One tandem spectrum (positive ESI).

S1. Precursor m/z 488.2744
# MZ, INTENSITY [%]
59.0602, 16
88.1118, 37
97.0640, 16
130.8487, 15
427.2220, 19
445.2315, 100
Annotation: Ion formula probably C22H44NNaO7P+. Likely class: Glycerophospholipids. (p = 0.62) The spectrum may be mixed. Retention 183 s. Collision energy 30.
Peaks: 88.1118: C5H14N+ | 97.0640: C6H9O+ | 427.2220: C20H37NaO6P+ (C2H7NO lost) | 445.2315: C20H39NaO7P+ (C2H5N lost)

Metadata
Organism or sample type: Caenorhabditis elegans
Acquired on: Thermo Orbitrap ID-X Tribrid
Study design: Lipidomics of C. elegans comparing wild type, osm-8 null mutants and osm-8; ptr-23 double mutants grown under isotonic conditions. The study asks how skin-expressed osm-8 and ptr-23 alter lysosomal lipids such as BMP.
Sample metadata: genotype: wild type; method: positive mode lipidomics, C18; medium: NGM plates with OP50, 51 mM NaCl; material: whole worms (day 1 adults); time: day 1 adult
Dataset: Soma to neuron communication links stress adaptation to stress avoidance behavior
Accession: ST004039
